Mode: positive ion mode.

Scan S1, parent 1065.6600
strong: m/z 104.1052,485.2521,544.3243,545.3266
weak: m/z 105.1078,184.0696,486.2559,522.3415,536.3558,541.3148,546.3295,801.9837,1065.6594
-> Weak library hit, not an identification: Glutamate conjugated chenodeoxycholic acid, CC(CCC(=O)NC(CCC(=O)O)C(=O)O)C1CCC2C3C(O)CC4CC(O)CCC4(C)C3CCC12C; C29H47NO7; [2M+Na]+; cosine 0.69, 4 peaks. Small ions: 104.1052 C5H14NO+. Eluted at 6.2 min.

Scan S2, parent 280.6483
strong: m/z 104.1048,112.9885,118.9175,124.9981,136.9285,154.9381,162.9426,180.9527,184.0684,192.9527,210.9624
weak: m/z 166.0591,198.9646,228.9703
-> Likely inorganic or metal-containing ion. Confidence 0.80. Eluted at 6.2 min.

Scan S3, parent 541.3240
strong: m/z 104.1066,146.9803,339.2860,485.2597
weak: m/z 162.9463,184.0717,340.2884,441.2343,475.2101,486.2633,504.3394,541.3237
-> Mass differences fit C4H8 to 485.2597. Small ions: 104.1066 C5H14NO+. Eluted at 6.2 min.

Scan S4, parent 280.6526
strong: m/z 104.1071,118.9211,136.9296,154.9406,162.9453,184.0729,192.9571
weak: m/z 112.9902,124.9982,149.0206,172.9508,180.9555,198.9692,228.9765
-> Likely inorganic or metal-containing ion. Confidence 0.80. Eluted at 6.2 min.

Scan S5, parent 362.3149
strong: m/z 308.3281 [C21H42N+],326.3388 [C21H44NO+]
weak: m/z 95.0866 [C7H11+],123.1148 [C9H15+],137.1313,155.1415,200.1992,309.3299,327.3428
-> Tentative composition C21H45ClNO+. Confidence 0.59. Eluted at 6.2 min.

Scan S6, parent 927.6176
strong: m/z 464.3126,465.3150
weak: m/z 155.0097,173.0201,198.0513,292.2991 [C20H38N+],293.3013,310.3092 [C20H40NO+],390.2767,446.3005,447.3051,466.3182
-> Tentative composition C46H93N2O12P2+. Confidence 0.53. Eluted at 6.4 min.

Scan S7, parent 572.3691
strong: m/z 104.1089,184.0727 [C5H15NO4P+],185.0765,511.2772
weak: m/z 146.9814,223.0888,277.2100,317.2083 [C20H29O3+],365.3065 [C23H41O3+],366.3199,437.2047,506.3574 [C26H53NO6P+],512.2802,570.3578
-> Tentative composition C30H55NO7P+. Confidence 0.68. Eluted at 6.4 min.

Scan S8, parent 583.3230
strong: m/z 155.0098 [C3H8O5P+],184.0721,341.3045 [C21H41O3+]
weak: m/z 95.0855 [C7H11+],97.1053,98.9840 [H4O4P+],156.0156,243.0224,249.2549 [C18H33+],267.2695 [C18H35O+],317.0612,318.0672,322.1178,342.3083
-> Probably LPI 18:0, C27H53O12P, as [M+H-H2O]+. Confidence 0.73. Eluted at 6.5 min.

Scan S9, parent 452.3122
strong: m/z 280.2992 [C19H38N+],281.3008,298.3069 [C19H40NO+],434.3013 [C22H45NO5P+]
weak: m/z 98.9854 [H4O4P+],155.0093 [C3H8O5P+],184.0767,252.9595,282.3117 [C19H40N+],299.3102,313.2729 [C19H37O3+],337.1983,378.2725 [C19H41NO4P+],452.3137 [precursor]
-> Tentative composition C22H47NO6P+. Confidence 0.77. Eluted at 6.5 min.

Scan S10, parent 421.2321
strong: m/z 146.9823,221.0542,321.1421 [C12H27NaO6P+],421.2304 [precursor]
weak: m/z 109.0995,164.9904 [C2H7NaO5P+],184.0662,203.0409,222.0590,277.1814 [C17H25O3+],307.1550,321.2060,322.1447,339.2198
-> [M+Na]+ of C18H39O7P; best candidate, uncertain: Tri(butoxyethyl)phosphate, CCCCOCCOP(=O)(OCCOCCCC)OCCOCCCC. Likely class: Organic phosphoric acids and derivatives. Confidence 0.58. Eluted at 6.5 min.
Candidates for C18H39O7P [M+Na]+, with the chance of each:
- 0.64 Tri(butoxyethyl)phosphate, CCCCOCCOP(=O)(OCCOCCCC)OCCOCCCC
- 0.36 not listed

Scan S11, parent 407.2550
strong: m/z 113.0005 [CH6O4P+],169.0261
weak: m/z 114.0022,154.9466,169.0610 [C5H14O4P+],170.0269,180.9585,184.0733,185.1566,195.0692,209.0452,291.2302 [C19H31O2+],313.2045,336.1879
-> Ion C20H40O6P+, likely [M+H]+ of C20H39O6P; structure open. A better scan would help confirm this. Confidence 0.74. Eluted at 6.7 min.
Candidates, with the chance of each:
- 0.11 CCCCCCCCCCCCCCCC(=O)OCC1COP(=O)(OC)O1 as [M+H]+ (in silico)
- 0.06 CCCCCCCCCCCCCCCC(=O)OCC(O)COP(=O)(O)OC as [M+H-H2O]+
- 0.83 not listed

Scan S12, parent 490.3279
strong: m/z 318.3137 [C22H40N+],319.3196,336.3230 [C22H42NO+],337.3282,416.2942,472.3192 [C25H47NO5P+],490.3256 [precursor]
weak: m/z 99.0087 [C4H3O3+],142.0259 [C2H9NO4P+],155.0106,189.1631 [C14H21+],220.2033 [C15H26N+],248.2326,338.3320
-> Tentatively the lipid LPE O-20:3 (C25H48NO6P, [M+H]+). A better scan would help confirm this. Confidence 0.57. Eluted at 6.7 min.

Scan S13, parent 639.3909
strong: m/z 639.3913
weak: m/z 126.0674,142.0546,184.0683,185.0729,199.0888,200.0965,248.2058,287.1369,341.2970,495.2292 [C22H40O10P+],553.2798 [C24H46N2O10P+],554.2930,583.2957
-> Probably PC 22:2;O2, C30H56NO10P, as [M+NH4]+. A better scan would help confirm this. Confidence 0.72. Eluted at 6.7 min.

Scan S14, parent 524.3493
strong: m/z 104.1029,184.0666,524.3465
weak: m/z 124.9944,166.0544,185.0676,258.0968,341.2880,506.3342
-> Tentative composition C27H51NNaO7+. This ion alone may not settle the call. Much of the strong signal is not assigned to this ion. Eluted at 6.8 min.

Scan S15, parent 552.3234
strong: m/z 367.3143,368.3171
weak: m/z 98.9839 [H4O4P+],106.0496 [C3H8NO3+],121.1004,155.0081 [C3H8O5P+],173.0186 [C3H10O6P+],184.0699,293.2801 [C20H37O+],369.3236,380.3092
-> Tentatively the lipid LPS 20:1 (C26H50NO9P, [M+H]+). A better scan would help confirm this. Confidence 0.57. Eluted at 6.8 min.

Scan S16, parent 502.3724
strong: m/z 103.0524 [C8H7+],121.0649 [C8H9O+],133.0865,147.0809 [C10H11O+],165.0915 [C10H13O2+],184.0726,209.1185,247.2059 [C17H27O+],248.2083,291.2331,359.2054 [C18H31O7+],447.1765,461.2605
weak: m/z 118.0759
-> Tentative composition C27H52NO7+. Confidence 0.63. Eluted at 6.9 min.

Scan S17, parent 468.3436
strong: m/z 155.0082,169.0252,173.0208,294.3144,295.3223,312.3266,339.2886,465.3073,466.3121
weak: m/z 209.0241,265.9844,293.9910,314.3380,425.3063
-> Tentative composition C23H51NO6P+. A better scan would help confirm this. Eluted at 6.9 min.

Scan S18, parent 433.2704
strong: m/z 113.0000 [CH6O4P+],169.0253 [C4H10O5P+]
weak: m/z 94.9928,134.0685,136.9345,140.0677,143.0024,149.0237 [C8H5O3+],184.0729,187.0547,195.0940,201.9924,267.0399,310.2807
-> Tentative composition C22H42O6P+. A better scan would help confirm this. Confidence 0.77. Eluted at 6.9 min.
Candidates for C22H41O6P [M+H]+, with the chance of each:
- 0.25 CCCCCCCCC=CCCCCCCCC(=O)OCC1COP(=O)(OC)O1
- 0.75 not listed

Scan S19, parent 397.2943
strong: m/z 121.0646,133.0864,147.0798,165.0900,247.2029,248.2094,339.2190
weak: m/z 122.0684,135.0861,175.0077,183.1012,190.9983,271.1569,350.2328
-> Tentative composition C23H41O5+. Eluted at 6.9 min.

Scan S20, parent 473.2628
strong: m/z 134.9817 [CH5NaO4P+],339.2871,473.2616 [precursor]
weak: m/z 107.0865 [C8H11+],121.0982,191.0944,195.1717,209.0202,339.3608,340.2909,379.2822 [C21H40NaO4+],441.2356 [C21H39NaO6P+],442.2438,455.2516 [C22H41NaO6P+]
-> [M+Na]+ of C22H43O7P; a weak lead is CCCCCCCCC=CCCCCCCCC(=O)OCC(O)COP(=O)(O)OC or something close to it. Likely class: Glycerophospholipids. Confidence 0.50. Eluted at 7.0 min.
Candidates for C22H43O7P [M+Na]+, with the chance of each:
- 0.40 CCCCCCCCC=CCCCCCCCC(=O)OCC(O)COP(=O)(O)OC
- 0.04 CCCCCCCCC=CCCCCCCCC(=O)OC(CO)COP(=O)(O)OC
- 0.56 not listed

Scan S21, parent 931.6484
strong: m/z 466.3289,467.3313
weak: m/z 155.0090,294.3149 [C20H40N+],295.3170,312.3258 [C20H42NO+],392.2911,448.3171,449.3216,468.3348
-> Tentative composition C46H97N2O12P2+. Confidence 0.80. Eluted at 7.0 min.

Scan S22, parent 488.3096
strong: m/z 176.9916 [C3H7NaO5P+],445.2699 [C21H43NaO6P+],446.2759
weak: m/z 145.9973 [C2H6NNaO3P+],177.1284 [C12H17O+],195.0018 [C3H9NaO6P+],210.9673,242.9979,294.6868,295.3157,312.3207,427.2578 [C21H41NaO5P+],447.2741,488.3077 [precursor]
-> Probably LPE O-18:1, C23H48NO6P, as [M+Na]+. Confidence 0.76. Eluted at 7.0 min.

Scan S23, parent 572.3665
strong: m/z 104.1077 [C5H14NO+],146.9815 [C2H5NaO4P+],513.2932 [C25H47NaO7P+],514.2963
weak: m/z 195.0006,212.0591,247.2006 [C15H28NaO+],323.2528 [C18H36NaO3+],367.3207,368.3213,469.2752,478.3207 [C22H50NNaO6P+],515.3022,572.3656 [precursor]
-> Probably LPC 20:1, C28H56NO7P, as [M+Na]+. Confidence 0.84. Eluted at 7.1 min.

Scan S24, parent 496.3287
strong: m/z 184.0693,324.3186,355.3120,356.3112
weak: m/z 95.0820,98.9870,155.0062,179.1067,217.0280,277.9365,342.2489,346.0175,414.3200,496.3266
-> Mass differences fit C2H8NO4P to 355.3120. Eluted at 7.2 min.

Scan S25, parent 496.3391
strong: m/z 184.0727 [C5H15NO4P+],324.3206,355.3179 [C22H43O3+],356.3259
weak: m/z 137.1308 [C10H17+],140.0735,147.0802 [C10H11O+],155.0117,185.0777,187.1744,313.2761,321.3299,341.2999 [C21H41O3+],496.3320 [precursor]
-> Tentative composition C24H51NO7P+. Likely class: Glycerophospholipids. Confidence 0.75. Eluted at 7.2 min.

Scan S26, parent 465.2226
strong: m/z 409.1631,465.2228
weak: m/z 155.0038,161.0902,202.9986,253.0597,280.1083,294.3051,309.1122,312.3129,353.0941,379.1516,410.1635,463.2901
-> Mass differences fit C4H8 to 409.1631. Small ions: 161.0902 C6H13N2O3+. Eluted at 7.2 min.

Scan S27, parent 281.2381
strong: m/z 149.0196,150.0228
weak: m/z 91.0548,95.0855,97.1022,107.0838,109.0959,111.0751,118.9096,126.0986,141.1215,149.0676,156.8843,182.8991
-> Unknown. Eluted at 7.3 min.

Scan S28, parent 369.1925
strong: m/z 119.0824 [C4H11N2O2+]
weak: m/z 91.0503 [C2H7N2O2+],98.9244,101.0563,104.0596,107.0826 [C3H11N2O2+],117.0678 [C9H9+],120.0856,129.0667,131.0815,133.0627 [C9H9O+],135.0763,157.0988 [C12H13+],159.1108 [C7H15N2O2+]
-> Tentative composition C22H26FN2O2+. A better scan would help confirm this. Confidence 0.72. Eluted at 7.3 min.

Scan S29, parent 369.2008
strong: m/z 119.0846 [C9H11+]
weak: m/z 91.0537 [C7H7+],103.0532 [C8H7+],105.0690 [C8H9+],107.0849 [C8H11+],117.0675,120.0867,133.0628 [C9H9O+],135.0782 [C9H11O+],159.1137
-> Tentative composition C23H29O4+. A better scan would help confirm this. Confidence 0.87. Eluted at 7.3 min.

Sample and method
Species: Homo sapiens
Mass spectrometer: maXis
Method: organic extract, maXis
Material: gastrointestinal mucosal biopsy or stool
Title: Human dataset
